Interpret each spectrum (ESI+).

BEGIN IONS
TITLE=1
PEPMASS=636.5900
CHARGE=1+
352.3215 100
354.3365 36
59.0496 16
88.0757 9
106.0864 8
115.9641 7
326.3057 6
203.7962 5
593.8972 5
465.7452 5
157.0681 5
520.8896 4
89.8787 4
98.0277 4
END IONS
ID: Fragments with one fitting formula: 106.0864 C4H12NO2+, 88.0757 C4H10NO+, 59.0496 C3H7O+. Ranked ion formulas (unconfirmed): C40H78NO4+ (59% of fragment height). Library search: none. Elutes at 10.0 min.

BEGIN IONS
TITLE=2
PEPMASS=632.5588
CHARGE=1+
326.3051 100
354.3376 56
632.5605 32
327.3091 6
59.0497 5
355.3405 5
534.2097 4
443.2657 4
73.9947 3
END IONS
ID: Likely formula C38H75NO4 ([M+Na]+, ion C38H75NNaO4+). This ion alone may not settle the call. Estimated probability 0.89. Elutes at 10.0 min.
Peak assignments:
- m/z 59.0497 C3H7O+
- m/z 326.3051 C20H40NO2+
- m/z 354.3376 C22H44NO2+
- m/z 632.5605 C38H75NNaO4+ (precursor)

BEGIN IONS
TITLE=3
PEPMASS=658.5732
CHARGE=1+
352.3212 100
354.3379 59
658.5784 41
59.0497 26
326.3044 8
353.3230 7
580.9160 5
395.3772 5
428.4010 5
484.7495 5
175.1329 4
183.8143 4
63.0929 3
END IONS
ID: Fragments with one fitting formula: 59.0497 C3H7O+. Ranked ion formulas (unconfirmed): C37H76N3O6+ (70% of fragment height). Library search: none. Elutes at 10.0 min.

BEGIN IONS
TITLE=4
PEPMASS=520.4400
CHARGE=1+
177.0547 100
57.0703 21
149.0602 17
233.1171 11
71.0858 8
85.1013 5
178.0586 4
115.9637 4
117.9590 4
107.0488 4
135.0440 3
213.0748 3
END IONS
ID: Ranked ion formulas (unconfirmed): C29H62NO4S+ (80% of fragment height). Top candidate: [M+H]+ of C29H61NO4S. Assuming C29H62NO4S+: peaks explained: 85.1013 C6H13+, 71.0858 C5H11+, 57.0703 C4H9+. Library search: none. Elutes at 10.1 min.

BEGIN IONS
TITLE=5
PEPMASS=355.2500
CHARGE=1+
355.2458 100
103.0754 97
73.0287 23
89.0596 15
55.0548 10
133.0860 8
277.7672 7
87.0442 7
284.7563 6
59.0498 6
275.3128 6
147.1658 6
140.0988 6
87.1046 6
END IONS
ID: Fragments with one fitting formula: 133.0860 C6H13O3+, 103.0754 C5H11O2+, 89.0596 C4H9O2+, 87.0442 C4H7O2+, 73.0287 C3H5O2+, 59.0498 C3H7O+, 55.0548 C4H7+. Ranked ion formulas (unconfirmed): C19H36N2O2P+ (59% of fragment height). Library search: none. Elutes at 10.1 min.

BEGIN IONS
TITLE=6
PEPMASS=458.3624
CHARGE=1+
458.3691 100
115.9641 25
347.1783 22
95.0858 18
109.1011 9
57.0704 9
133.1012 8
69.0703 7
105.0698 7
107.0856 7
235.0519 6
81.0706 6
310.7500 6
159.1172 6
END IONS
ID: Fragments with one fitting formula: 159.1172 C12H15+, 133.1012 C10H13+, 109.1011 C8H13+, 107.0856 C8H11+, 105.0698 C8H9+, 95.0858 C7H11+, 69.0703 C5H9+, 57.0704 C4H9+. No confident formula. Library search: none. Elutes at 10.1 min.

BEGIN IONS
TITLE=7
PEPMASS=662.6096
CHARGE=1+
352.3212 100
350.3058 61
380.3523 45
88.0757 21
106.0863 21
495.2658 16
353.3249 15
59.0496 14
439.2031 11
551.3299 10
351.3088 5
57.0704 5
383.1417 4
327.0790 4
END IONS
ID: Ranked ion formulas (unconfirmed): C42H80NO4+ (68% of fragment height). Assuming C42H80NO4+: main product ions: 380.3523 C24H46NO2+, 352.3212 C22H42NO2+, 350.3058 C22H40NO2+, 59.0496 C3H7O+, 57.0704 C4H9+. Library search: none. Elutes at 10.2 min.

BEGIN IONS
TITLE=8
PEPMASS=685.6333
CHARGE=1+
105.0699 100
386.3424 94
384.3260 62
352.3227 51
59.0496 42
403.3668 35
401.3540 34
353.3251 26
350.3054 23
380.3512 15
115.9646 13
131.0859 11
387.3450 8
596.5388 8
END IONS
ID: Fragments with one fitting formula: 131.0859 C10H11+, 105.0699 C8H9+, 59.0496 C3H7O+. No confident formula. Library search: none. Elutes at 10.2 min.

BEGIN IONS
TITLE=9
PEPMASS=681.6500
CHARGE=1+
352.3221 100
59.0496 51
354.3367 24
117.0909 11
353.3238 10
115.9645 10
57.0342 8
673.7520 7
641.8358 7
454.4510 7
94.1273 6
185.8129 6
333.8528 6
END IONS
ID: Best ion formula, uncertain: C42H85N2O4+. Estimated probability 0.66. Elutes at 10.2 min.
Peak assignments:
- m/z 57.0342 C3H5O+
- m/z 59.0496 C3H7O+
- m/z 117.0909 C6H13O2+
- m/z 352.3221 C22H42NO2+
- m/z 354.3367 C22H44NO2+

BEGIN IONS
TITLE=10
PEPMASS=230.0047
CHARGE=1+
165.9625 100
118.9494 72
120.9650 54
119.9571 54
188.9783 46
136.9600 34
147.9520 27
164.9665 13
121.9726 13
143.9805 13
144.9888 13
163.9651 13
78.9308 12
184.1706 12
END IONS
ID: Reads as inorganic or metal-containing ion. Estimated probability 0.80. Elutes at 10.2 min.

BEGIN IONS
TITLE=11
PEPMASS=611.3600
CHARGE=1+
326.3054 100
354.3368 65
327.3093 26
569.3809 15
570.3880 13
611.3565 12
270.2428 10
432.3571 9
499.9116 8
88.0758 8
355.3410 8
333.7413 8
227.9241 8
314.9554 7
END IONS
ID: Fragments with one fitting formula: 88.0758 C4H10NO+. No confident formula. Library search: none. Elutes at 10.3 min.

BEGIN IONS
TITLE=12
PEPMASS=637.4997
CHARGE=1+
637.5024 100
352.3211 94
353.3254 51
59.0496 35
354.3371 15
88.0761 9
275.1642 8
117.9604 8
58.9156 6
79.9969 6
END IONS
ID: Fragments with one fitting formula: 88.0761 C4H10NO+, 59.0496 C3H7O+. No confident formula. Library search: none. Elutes at 10.3 min.

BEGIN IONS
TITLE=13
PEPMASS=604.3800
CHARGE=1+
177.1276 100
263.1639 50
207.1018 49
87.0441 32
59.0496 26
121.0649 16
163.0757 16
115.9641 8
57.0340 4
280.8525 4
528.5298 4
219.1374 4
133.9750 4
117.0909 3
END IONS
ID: Fragments with one fitting formula: 121.0649 C8H9O+, 87.0441 C4H7O2+, 59.0496 C3H7O+. Ranked ion formulas (unconfirmed): C29H54N3O10+ (85% of fragment height). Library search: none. Elutes at 10.4 min.

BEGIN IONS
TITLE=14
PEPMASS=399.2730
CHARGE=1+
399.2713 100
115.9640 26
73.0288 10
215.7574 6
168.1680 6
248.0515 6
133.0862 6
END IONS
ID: Fragments with one fitting formula: 133.0862 C6H13O3+, 73.0288 C3H5O2+. Possible markers: 133.0862 (polyethylene glycol unit). No confident formula. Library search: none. Elutes at 10.4 min.

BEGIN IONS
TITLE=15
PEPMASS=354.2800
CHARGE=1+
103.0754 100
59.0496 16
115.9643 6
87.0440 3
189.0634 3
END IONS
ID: Fragments with one fitting formula: 103.0754 C5H11O2+, 59.0496 C3H7O+. No confident formula. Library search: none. Elutes at 10.5 min.

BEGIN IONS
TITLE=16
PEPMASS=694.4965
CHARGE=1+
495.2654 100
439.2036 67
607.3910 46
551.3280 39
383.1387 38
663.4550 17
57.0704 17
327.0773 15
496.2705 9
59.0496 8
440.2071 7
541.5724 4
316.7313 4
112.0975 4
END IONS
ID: Neutral losses: CH5N to 663.4550. Fragments with one fitting formula: 59.0496 C3H7O+, 57.0704 C4H9+. No confident formula. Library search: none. Elutes at 10.6 min.

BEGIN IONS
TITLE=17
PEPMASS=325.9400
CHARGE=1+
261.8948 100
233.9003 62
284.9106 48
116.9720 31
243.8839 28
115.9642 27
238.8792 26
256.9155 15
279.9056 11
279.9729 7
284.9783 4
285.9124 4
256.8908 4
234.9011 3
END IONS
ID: Reads as inorganic or metal-containing ion. Estimated probability 0.80. Elutes at 10.7 min.

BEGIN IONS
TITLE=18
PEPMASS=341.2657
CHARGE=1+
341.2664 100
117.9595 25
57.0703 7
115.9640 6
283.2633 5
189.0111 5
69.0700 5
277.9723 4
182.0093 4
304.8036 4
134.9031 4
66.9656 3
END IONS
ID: Fragments with one fitting formula: 69.0700 C5H9+, 57.0703 C4H9+. No confident formula. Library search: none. Elutes at 10.7 min.

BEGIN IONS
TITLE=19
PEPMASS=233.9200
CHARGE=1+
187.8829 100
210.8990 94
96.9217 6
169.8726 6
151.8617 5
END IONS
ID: Reads as inorganic or metal-containing ion. Estimated probability 0.80. Elutes at 10.8 min.

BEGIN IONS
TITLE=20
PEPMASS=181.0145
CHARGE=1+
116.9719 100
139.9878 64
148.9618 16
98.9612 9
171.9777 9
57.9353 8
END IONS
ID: Reads as inorganic or metal-containing ion. Estimated probability 0.80. Elutes at 10.9 min.

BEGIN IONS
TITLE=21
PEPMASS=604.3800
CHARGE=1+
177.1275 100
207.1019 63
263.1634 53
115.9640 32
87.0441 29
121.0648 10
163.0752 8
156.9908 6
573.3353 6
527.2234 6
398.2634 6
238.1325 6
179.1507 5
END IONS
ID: Fragments with one fitting formula: 121.0648 C8H9O+, 87.0441 C4H7O2+. No confident formula. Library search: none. Elutes at 10.9 min.

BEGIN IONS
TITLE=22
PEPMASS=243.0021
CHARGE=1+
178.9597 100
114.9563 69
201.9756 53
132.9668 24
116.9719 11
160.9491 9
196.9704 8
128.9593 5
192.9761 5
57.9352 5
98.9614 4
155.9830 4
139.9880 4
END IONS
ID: Reads as inorganic or metal-containing ion. Estimated probability 0.80. Elutes at 10.9 min.

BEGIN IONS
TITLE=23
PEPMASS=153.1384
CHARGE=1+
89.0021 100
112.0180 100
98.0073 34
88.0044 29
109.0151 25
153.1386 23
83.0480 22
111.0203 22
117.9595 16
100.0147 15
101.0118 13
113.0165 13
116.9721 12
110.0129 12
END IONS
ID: Best ion formula, uncertain: C9H17N2+. This ion alone may not settle the call. Much of the strong signal is not assigned to this ion. Elutes at 10.9 min.

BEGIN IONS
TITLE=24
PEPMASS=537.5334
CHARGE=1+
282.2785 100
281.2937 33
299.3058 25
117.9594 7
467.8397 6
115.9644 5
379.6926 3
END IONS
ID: Likely N-[2-(hexadecanoylamino)ethyl]hexadecanamide, CCCCCCCCCCCCCCCC(=O)NCCNC(=O)CCCCCCCCCCCCCCC or a close isomer (C34H68N2O2, [M+H]+). Class: Fatty Acyls. Estimated probability 0.72. Elutes at 11.1 min.
Candidates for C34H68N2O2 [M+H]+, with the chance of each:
- N-[2-(hexadecanoylamino)ethyl]hexadecanamide, CCCCCCCCCCCCCCCC(=O)NCCNC(=O)CCCCCCCCCCCCCCC, p=72%
- 2-hexyl-N-[2-(2-hexyldecanoylamino)ethyl]decanamide, CCCCCCCCC(CCCCCC)C(=O)NCCNC(=O)C(CCCCCC)CCCCCCCC, p=4%
- other, p=24%
Peak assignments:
- m/z 282.2785 C18H36NO+
- m/z 299.3058 C18H39N2O+

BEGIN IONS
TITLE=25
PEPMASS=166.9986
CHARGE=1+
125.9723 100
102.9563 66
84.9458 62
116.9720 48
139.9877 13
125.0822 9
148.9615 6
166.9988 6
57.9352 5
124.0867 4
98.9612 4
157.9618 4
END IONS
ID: Reads as inorganic or metal-containing ion. Estimated probability 0.80. Elutes at 11.4 min.

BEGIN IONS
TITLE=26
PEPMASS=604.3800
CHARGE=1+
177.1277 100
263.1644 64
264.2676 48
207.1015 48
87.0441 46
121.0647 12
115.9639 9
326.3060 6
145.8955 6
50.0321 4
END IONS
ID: Fragments with one fitting formula: 121.0647 C8H9O+, 87.0441 C4H7O2+. No confident formula. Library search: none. Elutes at 11.4 min.

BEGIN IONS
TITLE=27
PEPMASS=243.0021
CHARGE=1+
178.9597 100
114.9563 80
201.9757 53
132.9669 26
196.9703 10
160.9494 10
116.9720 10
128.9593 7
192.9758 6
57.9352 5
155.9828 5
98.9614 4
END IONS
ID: Reads as inorganic or metal-containing ion. Estimated probability 0.80. Elutes at 11.5 min.

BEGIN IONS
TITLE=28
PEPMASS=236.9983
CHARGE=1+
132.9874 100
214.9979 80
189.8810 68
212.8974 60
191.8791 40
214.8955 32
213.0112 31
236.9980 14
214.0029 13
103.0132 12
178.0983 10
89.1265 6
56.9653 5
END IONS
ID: Reads as inorganic or metal-containing ion. Estimated probability 0.80. Elutes at 11.7 min.

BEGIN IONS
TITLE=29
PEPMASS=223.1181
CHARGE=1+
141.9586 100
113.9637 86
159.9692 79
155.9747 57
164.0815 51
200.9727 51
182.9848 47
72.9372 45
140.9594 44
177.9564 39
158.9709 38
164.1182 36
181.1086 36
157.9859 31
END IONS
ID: Best ion formula, uncertain: C9H19O6+. This spectrum alone may not be enough to confirm it. Much of the strong signal is not assigned to this ion. Elutes at 11.7 min.

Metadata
Source: Mus musculus
Acquired on: Q Exactive
This injection: method: C18 reverse phase, positive mode, Q Exactive; strain: C57BL/6N; treatment: control (no sleep deprivation); health: healthy; extract: methanol-water (4:1); material: serum
Study: ONR Primary - plasma
